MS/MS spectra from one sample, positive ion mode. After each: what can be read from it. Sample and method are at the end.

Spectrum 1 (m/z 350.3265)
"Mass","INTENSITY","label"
"333.3004","0.63",""
"231.0341","0.03",""
"202.0777","0.01",""
"151.0963","1.00","C6H15O4+"
"147.0956","0.04",""
"135.9307","0.03",""
"133.0856","0.06",""
"89.0594","0.07",""
Call: Tentatively 2-[2-(2-tridecoxyethoxy)ethoxy]ethanol, CCCCCCCCCCCCCOCCOCCOCCO or a related isomer (C19H40O4, [M+NH4]+). Likely class: Organooxygen compounds. Retention 204 s.
Ranked candidates for C19H40O4 [M+NH4]+: 2-[2-(2-tridecoxyethoxy)ethoxy]ethanol, CCCCCCCCCCCCCOCCOCCOCCO (0.50) | not listed (0.50)

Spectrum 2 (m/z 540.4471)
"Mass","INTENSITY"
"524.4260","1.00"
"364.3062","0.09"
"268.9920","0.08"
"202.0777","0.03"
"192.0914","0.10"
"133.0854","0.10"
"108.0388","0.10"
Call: Composition C28H62NO8+; not identified further. A better scan would help confirm this. Retention 213 s.

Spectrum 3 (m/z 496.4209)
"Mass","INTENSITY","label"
"283.1757","0.11",""
"195.1233","0.04",""
"177.1121","0.20",""
"133.0856","0.73",""
"117.0906","0.03",""
"99.1164","0.04",""
"97.1009","0.04","C7H13+"
"89.0593","1.00",""
"85.1008","0.16","C6H13+"
"71.0852","0.10","C5H11+"
Call: Tentatively 3,6,9,12,15,18-Hexaoxadotriacontan-1-ol, CCCCCCCCCCCCCCOCCOCCOCCOCCOCCOCCO or a related isomer (C26H54O7, [M+NH4]+). Likely class: Organooxygen compounds. Retention 212 s.
Ranked candidates for C26H54O7 [M+NH4]+: 3,6,9,12,15,18-Hexaoxadotriacontan-1-ol, CCCCCCCCCCCCCCOCCOCCOCCOCCOCCOCCO (0.57) | not listed (0.43)

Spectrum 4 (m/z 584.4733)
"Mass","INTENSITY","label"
"182.2065","0.08",""
"177.1120","0.20","C8H17O4+"
"147.1082","0.09",""
"147.0960","0.09",""
"134.0894","0.08",""
"133.0857","0.68","C6H13O3+"
"117.0910","0.08","C6H13O2+"
"90.0629","0.13",""
"89.0594","1.00","C4H9O2+"
"85.1010","0.14","C6H13+"
Call: Tentatively CCCCCCCCCCCCCCOCCOCCOCCOCCOCCOCCOCCOCCO or a related isomer (C30H62O9, [M+NH4]+). Likely class: Organooxygen compounds. Retention 201 s.
Ranked candidates for C30H62O9 [M+NH4]+: CCCCCCCCCCCCCCOCCOCCOCCOCCOCCOCCOCCOCCO (0.56) | not listed (0.44)

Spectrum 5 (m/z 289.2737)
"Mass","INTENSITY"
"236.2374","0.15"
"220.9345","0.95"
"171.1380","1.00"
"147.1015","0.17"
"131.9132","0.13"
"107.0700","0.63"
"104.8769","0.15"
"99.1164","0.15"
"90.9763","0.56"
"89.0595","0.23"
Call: Tentative composition C17H37O3+. Much of the strong signal is not assigned to this ion. Retention 211 s.

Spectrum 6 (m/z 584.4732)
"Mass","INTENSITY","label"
"570.5056","0.10",""
"527.8064","0.10",""
"272.2181","0.09",""
"202.0777","0.03",""
"177.1122","0.16","C8H17O4+"
"134.0891","0.15",""
"133.0857","0.60","C6H13O3+"
"90.0629","0.12",""
"89.0593","1.00","C4H9O2+"
"85.1008","0.12","C6H13+"
Call: Tentatively CCCCCCCCCCCCCCOCCOCCOCCOCCOCCOCCOCCOCCO or a related isomer (C30H62O9, [M+NH4]+). Likely class: Organooxygen compounds. Retention 204 s.
Ranked candidates for C30H62O9 [M+NH4]+: CCCCCCCCCCCCCCOCCOCCOCCOCCOCCOCCOCCOCCO (0.57) | not listed (0.43)

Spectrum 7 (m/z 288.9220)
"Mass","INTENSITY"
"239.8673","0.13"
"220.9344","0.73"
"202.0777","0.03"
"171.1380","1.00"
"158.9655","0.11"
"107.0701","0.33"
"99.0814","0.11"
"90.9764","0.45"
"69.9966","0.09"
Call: No annotation. Retention 218 s.

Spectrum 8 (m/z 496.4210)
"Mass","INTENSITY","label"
"286.8432","0.05",""
"283.1763","0.12",""
"195.1222","0.04","C8H19O5+"
"177.1120","0.22",""
"133.0857","0.81",""
"111.1169","0.05","C8H15+"
"97.1010","0.04","C7H13+"
"89.0594","1.00",""
"85.1009","0.11","C6H13+"
"71.0854","0.08","C5H11+"
Call: Tentatively 3,6,9,12,15,18-Hexaoxadotriacontan-1-ol, CCCCCCCCCCCCCCOCCOCCOCCOCCOCCOCCO or a related isomer (C26H54O7, [M+NH4]+). Likely class: Organooxygen compounds. Retention 218 s.
Ranked candidates for C26H54O7 [M+NH4]+: 3,6,9,12,15,18-Hexaoxadotriacontan-1-ol, CCCCCCCCCCCCCCOCCOCCOCCOCCOCCOCCO (0.57) | not listed (0.43)

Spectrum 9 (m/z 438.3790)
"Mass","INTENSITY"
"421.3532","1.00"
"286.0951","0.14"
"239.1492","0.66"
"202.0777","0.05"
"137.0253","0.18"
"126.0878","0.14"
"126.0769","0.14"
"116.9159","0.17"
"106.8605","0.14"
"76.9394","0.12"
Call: Composition C23H52NO6+; not identified further. A better scan would help confirm this. Retention 202 s.

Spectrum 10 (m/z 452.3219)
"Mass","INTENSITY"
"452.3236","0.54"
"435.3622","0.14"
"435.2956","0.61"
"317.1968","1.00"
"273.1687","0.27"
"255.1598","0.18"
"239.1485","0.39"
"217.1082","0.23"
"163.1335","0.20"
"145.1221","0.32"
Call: Tentative composition C22H46NO8+. Retention 208 s.

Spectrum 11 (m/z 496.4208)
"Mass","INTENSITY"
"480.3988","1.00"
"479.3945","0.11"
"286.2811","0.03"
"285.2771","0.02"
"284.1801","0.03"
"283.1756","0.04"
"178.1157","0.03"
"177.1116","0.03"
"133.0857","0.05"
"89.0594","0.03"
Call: Tentative composition C26H58NO7+. Retention 211 s.

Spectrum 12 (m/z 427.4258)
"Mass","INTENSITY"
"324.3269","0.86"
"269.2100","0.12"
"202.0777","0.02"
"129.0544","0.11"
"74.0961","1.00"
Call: Fragments with one fitting formula: 129.0544 C6H9O3+, 74.0961 C4H12N+. Retention 214 s.

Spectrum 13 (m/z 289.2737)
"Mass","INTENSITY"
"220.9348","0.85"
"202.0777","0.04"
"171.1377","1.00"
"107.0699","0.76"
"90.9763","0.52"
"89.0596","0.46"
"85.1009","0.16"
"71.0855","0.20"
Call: Tentative composition C17H37O3+. Much of the strong signal is not assigned to this ion. Retention 205 s.

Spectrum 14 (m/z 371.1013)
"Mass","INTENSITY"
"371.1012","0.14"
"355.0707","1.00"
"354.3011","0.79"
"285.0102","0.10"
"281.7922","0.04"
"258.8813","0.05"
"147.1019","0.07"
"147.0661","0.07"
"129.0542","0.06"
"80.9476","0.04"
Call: Fragments with one fitting formula: 147.0661 C7H7N4+, 129.0542 C6H9O3+. Retention 207 s.

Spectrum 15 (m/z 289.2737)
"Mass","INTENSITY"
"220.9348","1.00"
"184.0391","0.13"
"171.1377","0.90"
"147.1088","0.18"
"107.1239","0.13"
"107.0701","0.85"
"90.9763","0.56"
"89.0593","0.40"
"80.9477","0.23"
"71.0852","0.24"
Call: Tentative composition C17H37O3+. Much of the strong signal is not assigned to this ion. Retention 208 s.

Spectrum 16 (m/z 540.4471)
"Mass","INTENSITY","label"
"202.0777","0.03",""
"177.1127","0.12",""
"147.1053","0.11",""
"134.0894","0.19",""
"133.0857","0.65",""
"90.0629","0.13",""
"89.0593","1.00",""
"85.1011","0.14","C6H13+"
"80.9473","0.08",""
"78.8735","0.08",""
Call: Likely formula C28H58O8 ([M+NH4]+, ion C28H62NO8+). Likely class: Organooxygen compounds. Retention 210 s.
Ranked candidates for C28H58O8 [M+NH4]+: CCCCCCCCCCCCCCOCCOCCOCCOCCOCCOCCOCCO (0.38) | CCCCCCCCCCCCC(C)OCCOCCOCCOCCOCCOCCOCCO (in silico) (0.08) | not listed (0.54)

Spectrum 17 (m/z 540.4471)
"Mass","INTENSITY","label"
"327.2015","0.07","C14H31O8+"
"258.8977","0.06",""
"177.1123","0.24",""
"147.1014","0.07","C7H15O3+"
"133.0857","0.87",""
"117.0904","0.07","C6H13O2+"
"89.0594","1.00",""
"85.1009","0.18","C6H13+"
"80.9480","0.08",""
"71.0855","0.09","C5H11+"
Call: Tentatively CCCCCCCCCCCCCCOCCOCCOCCOCCOCCOCCOCCO or a related isomer (C28H58O8, [M+NH4]+). Likely class: Organooxygen compounds. Retention 212 s.
Ranked candidates for C28H58O8 [M+NH4]+: CCCCCCCCCCCCCCOCCOCCOCCOCCOCCOCCOCCO (0.58) | not listed (0.42)

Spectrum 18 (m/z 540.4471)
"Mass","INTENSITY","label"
"327.2014","0.06","C14H31O8+"
"177.1121","0.22",""
"133.0856","0.83",""
"117.0905","0.06","C6H13O2+"
"97.1008","0.06","C7H13+"
"89.0593","1.00",""
"87.0440","0.04",""
"85.1008","0.15","C6H13+"
"83.0853","0.04","C6H11+"
"71.0852","0.11","C5H11+"
Call: Tentatively CCCCCCCCCCCCCCOCCOCCOCCOCCOCCOCCOCCO or a related isomer (C28H58O8, [M+NH4]+). Likely class: Organooxygen compounds. Retention 206 s.
Ranked candidates for C28H58O8 [M+NH4]+: CCCCCCCCCCCCCCOCCOCCOCCOCCOCCOCCOCCO (0.51) | not listed (0.49)

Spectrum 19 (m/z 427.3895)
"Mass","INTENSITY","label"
"269.2115","0.11","C16H29O3+"
"202.0777","0.02",""
"147.0656","0.04",""
"130.0601","0.05",""
"129.0540","0.06","C6H9O3+"
"103.0691","0.04",""
"86.9363","0.05",""
"74.0960","1.00","C4H12N+"
Call: Tentative composition C25H51N2O3+. Retention 208 s.

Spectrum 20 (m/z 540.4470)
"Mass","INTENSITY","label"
"327.2018","0.06",""
"177.1121","0.27",""
"133.0857","0.86",""
"117.0907","0.05","C6H13O2+"
"111.1163","0.07","C8H15+"
"97.1008","0.05","C7H13+"
"89.0594","1.00",""
"87.0439","0.05","C4H7O2+"
"85.1008","0.16","C6H13+"
"71.0852","0.11","C5H11+"
Call: Tentatively CCCCCCCCCCCCCCOCCOCCOCCOCCOCCOCCOCCO or a related isomer (C28H58O8, [M+NH4]+). Likely class: Organooxygen compounds. Retention 203 s.
Ranked candidates for C28H58O8 [M+NH4]+: CCCCCCCCCCCCCCOCCOCCOCCOCCOCCOCCOCCO (0.57) | not listed (0.43)

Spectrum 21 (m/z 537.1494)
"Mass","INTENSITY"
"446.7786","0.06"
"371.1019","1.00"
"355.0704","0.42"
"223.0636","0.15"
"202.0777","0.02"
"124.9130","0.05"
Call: Reads as siloxane background ion. Retention 205 s.

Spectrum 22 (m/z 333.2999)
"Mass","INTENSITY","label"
"233.2670","0.10",""
"202.0777","0.03",""
"151.0964","1.00","C6H15O4+"
"139.8298","0.09",""
"89.0593","0.37",""
"85.1010","0.11","C6H13+"
"75.9555","0.09",""
Call: Tentatively 2-[2-(2-tridecoxyethoxy)ethoxy]ethanol, CCCCCCCCCCCCCOCCOCCOCCO or a related isomer (C19H40O4, [M+H]+). Likely class: Organooxygen compounds. Retention 204 s.
Ranked candidates for C19H40O4 [M+H]+: 2-[2-(2-tridecoxyethoxy)ethoxy]ethanol, CCCCCCCCCCCCCOCCOCCOCCO (0.62) | not listed (0.38)

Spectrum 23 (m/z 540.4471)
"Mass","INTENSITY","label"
"432.2580","0.06",""
"177.1127","0.13",""
"134.0890","0.14",""
"133.0856","0.68",""
"97.1007","0.07","C7H13+"
"90.0626","0.16",""
"89.0593","1.00",""
"85.1007","0.18","C6H13+"
"80.9475","0.09",""
"71.0853","0.09","C5H11+"
Call: Likely formula C28H58O8 ([M+NH4]+, ion C28H62NO8+). Likely class: Organooxygen compounds. Retention 207 s.
Ranked candidates for C28H58O8 [M+NH4]+: CCCCCCCCCCCCCCOCCOCCOCCOCCOCCOCCOCCO (0.38) | CCCCCCCCCCCCC(C)OCCOCCOCCOCCOCCOCCOCCO (in silico) (0.08) | not listed (0.54)

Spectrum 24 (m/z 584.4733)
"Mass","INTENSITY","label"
"480.4860","0.08",""
"202.0777","0.02",""
"177.1120","0.28","C8H17O4+"
"147.0945","0.08",""
"133.0856","0.91","C6H13O3+"
"126.0678","0.07",""
"101.9769","0.06",""
"89.0593","1.00","C4H9O2+"
"85.1008","0.12","C6H13+"
Call: Tentatively CCCCCCCCCCCCCCOCCOCCOCCOCCOCCOCCOCCOCCO or a related isomer (C30H62O9, [M+NH4]+). Likely class: Organooxygen compounds. Retention 206 s.
Ranked candidates for C30H62O9 [M+NH4]+: CCCCCCCCCCCCCCOCCOCCOCCOCCOCCOCCOCCOCCO (0.59) | not listed (0.41)

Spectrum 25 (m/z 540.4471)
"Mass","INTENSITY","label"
"327.1995","0.06",""
"285.2782","0.05","C18H37O2+"
"177.1119","0.23",""
"133.0856","0.84",""
"117.0914","0.05","C6H13O2+"
"111.1168","0.04","C8H15+"
"97.1008","0.05","C7H13+"
"89.0593","1.00",""
"85.1008","0.15","C6H13+"
"71.0853","0.12","C5H11+"
Call: Tentatively CCCCCCCCCCCCCCOCCOCCOCCOCCOCCOCCOCCO or a related isomer (C28H58O8, [M+NH4]+). Likely class: Organooxygen compounds. Retention 209 s.
Ranked candidates for C28H58O8 [M+NH4]+: CCCCCCCCCCCCCCOCCOCCOCCOCCOCCOCCOCCO (0.57) | not listed (0.43)

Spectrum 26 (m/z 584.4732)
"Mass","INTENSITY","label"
"221.1378","0.03",""
"177.1120","0.26","C8H17O4+"
"133.0856","0.78","C6H13O3+"
"127.1479","0.03",""
"117.0905","0.07","C6H13O2+"
"113.1317","0.04",""
"97.1009","0.05","C7H13+"
"89.0593","1.00","C4H9O2+"
"85.1008","0.16","C6H13+"
"83.0849","0.04",""
Call: Tentatively CCCCCCCCCCCCCCOCCOCCOCCOCCOCCOCCOCCOCCO or a related isomer (C30H62O9, [M+NH4]+). Likely class: Organooxygen compounds. Retention 203 s.
Ranked candidates for C30H62O9 [M+NH4]+: CCCCCCCCCCCCCCOCCOCCOCCOCCOCCOCCOCCOCCO (0.64) | not listed (0.36)

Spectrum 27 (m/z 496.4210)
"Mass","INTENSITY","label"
"283.1735","0.09",""
"221.1414","0.09",""
"177.1123","0.12",""
"147.0987","0.09",""
"134.0891","0.22",""
"133.0857","0.58",""
"90.0629","0.12",""
"89.0594","1.00",""
"85.1009","0.21","C6H13+"
"71.0854","0.14","C5H11+"
Call: Tentatively 3,6,9,12,15,18-Hexaoxadotriacontan-1-ol, CCCCCCCCCCCCCCOCCOCCOCCOCCOCCOCCO or a related isomer (C26H54O7, [M+NH4]+). Likely class: Organooxygen compounds. Retention 215 s.
Ranked candidates for C26H54O7 [M+NH4]+: 3,6,9,12,15,18-Hexaoxadotriacontan-1-ol, CCCCCCCCCCCCCCOCCOCCOCCOCCOCCOCCO (0.56) | not listed (0.44)

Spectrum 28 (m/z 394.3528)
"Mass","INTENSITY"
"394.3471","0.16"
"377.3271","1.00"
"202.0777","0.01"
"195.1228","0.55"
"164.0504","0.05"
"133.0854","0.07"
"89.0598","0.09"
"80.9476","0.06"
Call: Likely formula C21H44O5 ([M+NH4]+, ion C21H48NO5+). Retention 201 s.

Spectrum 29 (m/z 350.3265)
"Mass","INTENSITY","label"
"333.2998","0.56","C19H41O4+"
"202.0777","0.04",""
"151.0963","1.00","C6H15O4+"
"89.9608","0.09",""
"80.9475","0.10",""
Call: Tentatively 2-[2-(2-tridecoxyethoxy)ethoxy]ethanol, CCCCCCCCCCCCCOCCOCCOCCO or a related isomer (C19H40O4, [M+NH4]+). Likely class: Organooxygen compounds. Retention 211 s.
Ranked candidates for C19H40O4 [M+NH4]+: 2-[2-(2-tridecoxyethoxy)ethoxy]ethanol, CCCCCCCCCCCCCOCCOCCOCCO (0.58) | 2-[2-(2-tridecan-2-yloxyethoxy)ethoxy]ethanol, CCCCCCCCCCCC(C)OCCOCCOCCO (0.03) | not listed (0.39)

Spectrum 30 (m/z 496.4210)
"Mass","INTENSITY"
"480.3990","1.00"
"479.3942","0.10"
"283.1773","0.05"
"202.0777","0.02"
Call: Composition C26H58NO7+; not identified further. A better scan would help confirm this. Retention 218 s.

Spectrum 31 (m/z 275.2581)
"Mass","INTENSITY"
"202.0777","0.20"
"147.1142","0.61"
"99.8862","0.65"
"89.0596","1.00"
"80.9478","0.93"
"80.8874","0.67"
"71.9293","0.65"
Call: Composition C16H35O3+; not identified further. A better scan would help confirm this. Much of the strong signal is not assigned to this ion. Retention 201 s.

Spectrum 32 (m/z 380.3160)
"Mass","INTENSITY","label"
"380.3171","0.78","C23H42NO3+ (precursor)"
"244.1712","0.10",""
"147.1043","0.14","C10H13N+•"
"116.0703","1.00","C5H10NO2+"
"98.0596","0.55","C5H8NO+"
"83.0854","0.15","C6H11+"
"82.9444","0.11",""
"81.0697","0.10","C6H9+"
"80.9475","0.19",""
"65.9071","0.12",""
Call: Likely formula C23H41NO3 ([M+H]+, ion C23H42NO3+). Retention 215 s.

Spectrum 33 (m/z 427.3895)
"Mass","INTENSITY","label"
"427.3888","0.09","C25H51N2O3+ (precursor)"
"324.3272","0.13",""
"292.2031","0.05",""
"269.2105","0.06","C16H29O3+"
"202.0777","0.02",""
"168.9476","0.05",""
"129.0541","0.05","C6H9O3+"
"74.0961","1.00","C4H12N+"
Call: Tentative composition C25H51N2O3+. Retention 211 s.

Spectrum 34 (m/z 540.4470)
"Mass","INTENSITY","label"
"363.4424","0.05",""
"177.1120","0.16",""
"134.0891","0.14",""
"133.0858","0.77",""
"97.1008","0.06","C7H13+"
"90.0627","0.16",""
"89.0594","1.00",""
"85.1013","0.12","C6H13+"
"80.9474","0.08",""
"71.0851","0.10","C5H11+"
Call: Likely formula C28H58O8 ([M+NH4]+, ion C28H62NO8+). Likely class: Organooxygen compounds. Retention 205 s.
Ranked candidates for C28H58O8 [M+NH4]+: CCCCCCCCCCCCCCOCCOCCOCCOCCOCCOCCOCCO (0.38) | CCCCCCCCCCCCC(C)OCCOCCOCCOCCOCCOCCOCCO (in silico) (0.08) | not listed (0.54)

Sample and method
Mass spectrometer: Orbitrap ID-X
Run type: pooled QC
Method: reverse phase, positive mode, MS/MS without DDA, Orbitrap ID-X
Project: Komagataella phaffii lipids RP IDX
Tags: yeast, RP, lipids
